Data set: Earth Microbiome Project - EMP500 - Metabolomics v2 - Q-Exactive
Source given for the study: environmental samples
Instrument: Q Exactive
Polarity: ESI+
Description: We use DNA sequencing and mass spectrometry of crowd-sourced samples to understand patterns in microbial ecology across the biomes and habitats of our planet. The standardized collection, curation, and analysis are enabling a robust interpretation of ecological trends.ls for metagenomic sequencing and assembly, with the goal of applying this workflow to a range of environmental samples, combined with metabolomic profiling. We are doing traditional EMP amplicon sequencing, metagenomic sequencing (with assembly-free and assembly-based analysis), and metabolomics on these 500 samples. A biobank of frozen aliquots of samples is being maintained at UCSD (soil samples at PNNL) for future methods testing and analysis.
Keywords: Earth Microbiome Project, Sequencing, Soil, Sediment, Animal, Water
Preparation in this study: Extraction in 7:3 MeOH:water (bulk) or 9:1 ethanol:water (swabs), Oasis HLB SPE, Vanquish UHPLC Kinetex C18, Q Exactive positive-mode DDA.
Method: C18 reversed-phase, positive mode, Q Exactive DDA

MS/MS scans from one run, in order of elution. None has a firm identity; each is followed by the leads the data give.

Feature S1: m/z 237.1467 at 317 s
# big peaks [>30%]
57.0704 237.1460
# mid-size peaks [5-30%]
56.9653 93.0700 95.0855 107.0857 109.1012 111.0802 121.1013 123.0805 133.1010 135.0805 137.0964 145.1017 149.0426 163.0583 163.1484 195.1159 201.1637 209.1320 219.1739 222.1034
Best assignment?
By mass alone: 135.0805 C9H11O+, 133.1010 C10H13+, 123.0805 C8H11O+, 111.0802 C7H11O+, 109.1012 C8H13+, 95.0855 C7H11+, 93.0700 C7H9+, 57.0704 C4H9+.

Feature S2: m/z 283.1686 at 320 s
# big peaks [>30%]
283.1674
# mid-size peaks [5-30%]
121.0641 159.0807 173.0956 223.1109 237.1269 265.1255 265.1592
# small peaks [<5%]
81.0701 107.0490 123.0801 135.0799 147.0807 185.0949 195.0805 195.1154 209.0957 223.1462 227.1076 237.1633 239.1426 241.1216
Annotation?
Mass differences fit H2O to 265.1592, C3H6 to 241.1216, CH2O2 to 237.1633, C2H6O to 237.1269. By mass alone: 123.0801 C8H11O+, 107.0490 C7H7O+, 81.0701 C6H9+.

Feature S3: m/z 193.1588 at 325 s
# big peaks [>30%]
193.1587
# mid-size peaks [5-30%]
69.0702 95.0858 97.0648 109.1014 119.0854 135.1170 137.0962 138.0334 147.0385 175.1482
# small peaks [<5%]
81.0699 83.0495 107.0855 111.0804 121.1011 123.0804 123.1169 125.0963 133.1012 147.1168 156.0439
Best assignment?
Likely formula C13H20O ([M+H]+, ion C13H21O+).
Candidates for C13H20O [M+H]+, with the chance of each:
- beta-ionone, CC(=O)C=CC1=C(C)CCCC1(C)C: 0.39
- Cycloionone, CC1=CC=C2C(C)(C)CCCC2(C)O1: 0.09
- 2-methyl-3-(2,6,6-trimethylcyclohexen-1-yl)prop-2-enal, CC(C=O)=CC1=C(C)CCCC1(C)C: 0.09
- pseudoionone, CC(=O)C=CC=C(C)CCC=C(C)C: 0.06
- not listed: 0.37
Peak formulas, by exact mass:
- 69.0702 = C5H9+
- 81.0699 = C6H9+
- 83.0495 = C5H7O+
- 95.0858 = C7H11+
- 97.0648 = C6H9O+
- 107.0855 = C8H11+
- 109.1014 = C8H13+
- 111.0804 = C7H11O+
- 119.0854 = C9H11+
- 121.1011 = C9H13+
- 123.0804 = C8H11O+
- 123.1169 = C9H15+
- 125.0963 = C8H13O+
- 133.1012 = C10H13+
- 135.1170 = C10H15+
- 137.0962 = C9H13O+
- 147.1168 = C11H15+
- 175.1482 = C13H19+
- 193.1587 = precursor

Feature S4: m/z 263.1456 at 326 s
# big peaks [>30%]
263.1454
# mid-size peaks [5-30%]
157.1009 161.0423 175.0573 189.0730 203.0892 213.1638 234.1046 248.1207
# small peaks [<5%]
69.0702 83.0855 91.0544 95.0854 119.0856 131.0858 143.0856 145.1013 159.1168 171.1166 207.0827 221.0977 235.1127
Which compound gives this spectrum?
Ion formula probably C16H23OS+. This scan alone may not settle the call.
Peak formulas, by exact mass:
- 69.0702 = C5H9+
- 83.0855 = C6H11+
- 91.0544 = C7H7+
- 95.0854 = C7H11+
- 119.0856 = C9H11+
- 131.0858 = C10H11+
- 143.0856 = C11H11+
- 145.1013 = C11H13+
- 157.1009 = C12H13+
- 159.1168 = C12H15+
- 161.0423 = C10H9S+
- 171.1166 = C13H15+
- 175.0573 = C11H11S+
- 189.0730 = C12H13S+
- 203.0892 = C13H15S+
- 213.1638 = C16H21+
- 263.1454 = precursor

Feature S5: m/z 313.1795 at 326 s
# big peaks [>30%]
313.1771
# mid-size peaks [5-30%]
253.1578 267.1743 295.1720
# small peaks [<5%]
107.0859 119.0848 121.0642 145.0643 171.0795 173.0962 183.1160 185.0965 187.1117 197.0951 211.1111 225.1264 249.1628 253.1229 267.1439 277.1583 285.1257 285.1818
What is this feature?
Mass differences fit 2 H2O to 277.1583, CH2O2 to 267.1743, C2H4O2 to 253.1578, CH2O2 + H2O to 249.1628. By mass alone: 107.0859 C8H11+.

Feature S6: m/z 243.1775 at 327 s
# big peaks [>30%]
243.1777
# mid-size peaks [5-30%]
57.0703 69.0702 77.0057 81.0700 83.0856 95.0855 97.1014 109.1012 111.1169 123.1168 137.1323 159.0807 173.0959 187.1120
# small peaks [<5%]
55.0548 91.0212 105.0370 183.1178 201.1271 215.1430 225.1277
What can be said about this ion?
Likely formula C14H26OS ([M+H]+, ion C14H27OS+).
Peak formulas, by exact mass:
- 55.0548 = C4H7+
- 57.0703 = C4H9+
- 69.0702 = C5H9+
- 77.0057 = C2H5OS+
- 81.0700 = C6H9+
- 83.0856 = C6H11+
- 91.0212 = C3H7OS+
- 95.0855 = C7H11+
- 97.1014 = C7H13+
- 105.0370 = C4H9OS+
- 109.1012 = C8H13+
- 111.1169 = C8H15+
- 123.1168 = C9H15+
- 137.1323 = C10H17+
- 243.1777 = precursor

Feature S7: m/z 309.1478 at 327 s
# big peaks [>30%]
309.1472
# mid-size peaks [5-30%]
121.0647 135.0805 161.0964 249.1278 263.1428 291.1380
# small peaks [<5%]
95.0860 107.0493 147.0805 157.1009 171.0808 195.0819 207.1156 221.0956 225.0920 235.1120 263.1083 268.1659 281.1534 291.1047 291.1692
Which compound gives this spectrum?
Ion formula probably C20H21O3+.
Peak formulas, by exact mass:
- 95.0860 = C7H11+
- 107.0493 = C7H7O+
- 121.0647 = C8H9O+
- 135.0805 = C9H11O+
- 147.0805 = C10H11O+
- 157.1009 = C12H13+
- 161.0964 = C11H13O+
- 171.0808 = C12H11O+
- 221.0956 = C16H13O+
- 225.0920 = C15H13O2+
- 235.1120 = C17H15O+
- 249.1278 = C18H17O+
- 263.1428 = C19H19O+
- 281.1534 = C19H21O2+
- 291.1380 = C20H19O2+
- 309.1472 = precursor

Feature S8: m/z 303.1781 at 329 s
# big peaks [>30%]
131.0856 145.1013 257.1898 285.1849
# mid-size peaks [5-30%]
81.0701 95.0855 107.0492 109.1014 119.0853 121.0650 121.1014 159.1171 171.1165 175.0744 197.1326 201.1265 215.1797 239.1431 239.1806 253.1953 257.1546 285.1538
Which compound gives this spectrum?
By mass alone: 171.1165 C13H15+, 159.1171 C12H15+, 145.1013 C11H13+, 131.0856 C10H11+, 121.1014 C9H13+, 121.0650 C8H9O+, 119.0853 C9H11+, 109.1014 C8H13+, 107.0492 C7H7O+, 95.0855 C7H11+, 81.0701 C6H9+. Ranked ion formulas (unconfirmed): C19H27OS+ (score 0.12, explains 77%).

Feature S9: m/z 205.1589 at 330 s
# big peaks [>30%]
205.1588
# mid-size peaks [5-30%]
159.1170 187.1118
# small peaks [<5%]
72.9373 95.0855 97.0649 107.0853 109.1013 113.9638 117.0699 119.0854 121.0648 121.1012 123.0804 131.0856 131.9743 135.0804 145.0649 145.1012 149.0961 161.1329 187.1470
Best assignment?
Ion formula probably C14H21O+.

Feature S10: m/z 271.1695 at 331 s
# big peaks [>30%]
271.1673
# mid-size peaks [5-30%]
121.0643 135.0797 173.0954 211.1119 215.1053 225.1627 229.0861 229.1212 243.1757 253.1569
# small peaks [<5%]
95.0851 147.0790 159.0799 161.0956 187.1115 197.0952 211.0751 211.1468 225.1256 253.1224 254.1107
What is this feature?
Mass differences fit CO to 243.1757. By mass alone: 95.0851 C7H11+.

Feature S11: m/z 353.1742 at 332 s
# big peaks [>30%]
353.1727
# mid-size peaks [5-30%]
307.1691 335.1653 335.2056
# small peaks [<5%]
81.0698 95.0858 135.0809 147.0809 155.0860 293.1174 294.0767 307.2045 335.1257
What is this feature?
Mass differences fit CH2O2 to 307.1691. By mass alone: 155.0860 C12H11+, 135.0809 C9H11O+, 95.0858 C7H11+, 81.0698 C6H9+.

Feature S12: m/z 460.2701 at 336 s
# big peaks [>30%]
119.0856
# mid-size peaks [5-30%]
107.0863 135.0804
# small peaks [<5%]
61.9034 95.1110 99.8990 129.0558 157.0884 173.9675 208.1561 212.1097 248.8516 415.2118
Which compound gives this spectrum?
By mass alone: 135.0804 C9H11O+, 119.0856 C9H11+.

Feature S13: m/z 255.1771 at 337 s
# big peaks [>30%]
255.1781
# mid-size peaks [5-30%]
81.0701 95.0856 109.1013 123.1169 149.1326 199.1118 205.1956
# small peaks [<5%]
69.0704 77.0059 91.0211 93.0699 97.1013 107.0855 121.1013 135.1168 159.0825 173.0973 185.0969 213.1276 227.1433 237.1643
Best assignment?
Ion formula probably C15H27OS+.
Peak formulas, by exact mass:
- 69.0704 = C5H9+
- 77.0059 = C2H5OS+
- 81.0701 = C6H9+
- 91.0211 = C3H7OS+
- 93.0699 = C7H9+
- 95.0856 = C7H11+
- 97.1013 = C7H13+
- 107.0855 = C8H11+
- 109.1013 = C8H13+
- 121.1013 = C9H13+
- 123.1169 = C9H15+
- 135.1168 = C10H15+
- 149.1326 = C11H17+
- 205.1956 = C15H25+
- 255.1781 = precursor

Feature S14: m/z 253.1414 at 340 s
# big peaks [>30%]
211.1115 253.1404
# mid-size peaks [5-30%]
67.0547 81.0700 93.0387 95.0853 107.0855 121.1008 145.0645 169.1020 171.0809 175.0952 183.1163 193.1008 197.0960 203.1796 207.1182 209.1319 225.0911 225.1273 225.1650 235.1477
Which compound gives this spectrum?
Ion formula probably C12H22NaO4+. This ion alone may not settle the call.

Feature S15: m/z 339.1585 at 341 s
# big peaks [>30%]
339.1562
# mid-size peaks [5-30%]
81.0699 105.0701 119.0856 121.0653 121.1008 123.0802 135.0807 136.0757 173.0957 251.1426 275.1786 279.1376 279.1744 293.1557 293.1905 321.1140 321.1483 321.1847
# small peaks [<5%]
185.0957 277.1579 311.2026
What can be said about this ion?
Mass differences fit H2O to 321.1483, C2H4O2 to 279.1376. By mass alone: 136.0757 C8H10NO+, 135.0807 C9H11O+, 123.0802 C8H11O+, 121.1008 C9H13+, 121.0653 C8H9O+, 119.0856 C9H11+, 105.0701 C8H9+, 81.0699 C6H9+. Often a marker: 136.0757 (tyrosine immonium); isomers are possible.

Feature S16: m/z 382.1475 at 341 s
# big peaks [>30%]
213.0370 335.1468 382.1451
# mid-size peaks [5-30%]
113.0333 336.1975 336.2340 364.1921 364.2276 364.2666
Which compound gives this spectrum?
Ranked ion formulas (unconfirmed): C22H24NO3S+ (score 0.14, explains 40%).

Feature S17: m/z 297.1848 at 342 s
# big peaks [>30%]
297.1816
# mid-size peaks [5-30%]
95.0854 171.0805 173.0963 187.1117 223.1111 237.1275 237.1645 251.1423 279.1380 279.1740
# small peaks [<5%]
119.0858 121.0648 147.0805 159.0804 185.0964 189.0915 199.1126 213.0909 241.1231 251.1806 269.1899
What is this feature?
Mass differences fit H2O to 279.1740, CO to 269.1899, C2H6O to 251.1423, C2H4O2 to 237.1645. By mass alone: 121.0648 C8H9O+, 119.0858 C9H11+, 95.0854 C7H11+.

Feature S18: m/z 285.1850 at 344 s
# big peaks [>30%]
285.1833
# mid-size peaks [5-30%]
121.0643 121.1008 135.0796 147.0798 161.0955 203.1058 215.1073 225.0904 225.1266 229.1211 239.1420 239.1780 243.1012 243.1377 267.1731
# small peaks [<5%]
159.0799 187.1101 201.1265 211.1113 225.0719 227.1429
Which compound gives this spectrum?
Mass differences fit C3H6 to 243.1377, C2H6O to 239.1420. By mass alone: 121.1008 C9H13+.

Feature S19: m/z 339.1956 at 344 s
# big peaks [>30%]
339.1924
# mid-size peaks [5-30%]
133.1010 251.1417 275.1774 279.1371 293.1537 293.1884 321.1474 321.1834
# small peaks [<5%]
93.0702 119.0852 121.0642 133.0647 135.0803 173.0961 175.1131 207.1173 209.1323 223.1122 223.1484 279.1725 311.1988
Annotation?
Mass differences fit C2H6O to 293.1537. By mass alone: 135.0803 C9H11O+, 133.1010 C10H13+, 119.0852 C9H11+, 93.0702 C7H9+.

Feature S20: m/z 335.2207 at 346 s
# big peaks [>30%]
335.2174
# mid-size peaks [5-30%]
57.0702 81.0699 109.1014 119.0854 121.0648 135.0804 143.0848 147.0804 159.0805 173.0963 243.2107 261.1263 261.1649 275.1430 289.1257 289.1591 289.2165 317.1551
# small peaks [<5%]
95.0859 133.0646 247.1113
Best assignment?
By mass alone: 135.0804 C9H11O+, 121.0648 C8H9O+, 119.0854 C9H11+, 109.1014 C8H13+, 95.0859 C7H11+, 81.0699 C6H9+, 57.0702 C4H9+.

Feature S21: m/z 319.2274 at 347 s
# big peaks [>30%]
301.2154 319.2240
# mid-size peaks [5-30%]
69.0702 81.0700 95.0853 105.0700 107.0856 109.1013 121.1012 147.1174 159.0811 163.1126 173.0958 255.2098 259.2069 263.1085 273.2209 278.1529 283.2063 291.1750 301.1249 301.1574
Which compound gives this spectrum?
Mass differences fit 2 H2O to 283.2063, CH2O2 to 273.2209, C2H4O2 to 259.2069. Ranked ion formulas (unconfirmed): C20H31O3+ (score 0.94, explains 58%). If C20H31O3+: main product ions: 301.2154 C20H29O2+, 283.2063 C20H27O+, 273.2209 C19H29O+, 173.0958 C12H13O+, 163.1126 C11H15O+, 159.0811 C11H11O+, 147.1174 C11H15+, 121.1012 C9H13+, 109.1013 C8H13+, 107.0856 C8H11+, 105.0700 C8H9+, 95.0853 C7H11+, 81.0700 C6H9+, 69.0702 C5H9+.

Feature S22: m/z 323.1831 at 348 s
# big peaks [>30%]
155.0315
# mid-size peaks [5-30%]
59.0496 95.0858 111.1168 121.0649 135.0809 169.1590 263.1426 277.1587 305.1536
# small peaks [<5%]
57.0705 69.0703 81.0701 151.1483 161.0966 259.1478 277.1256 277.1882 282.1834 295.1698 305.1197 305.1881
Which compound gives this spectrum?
Ion formula probably C16H28NaO5+.
Peak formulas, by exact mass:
- 57.0705 = C4H9+
- 59.0496 = C3H7O+
- 95.0858 = C7H11+
- 111.1168 = C8H15+
- 121.0649 = C8H9O+
- 135.0809 = C9H11O+
- 151.1483 = C11H19+
- 155.0315 = C5H8NaO4+
- 169.1590 = C11H21O+
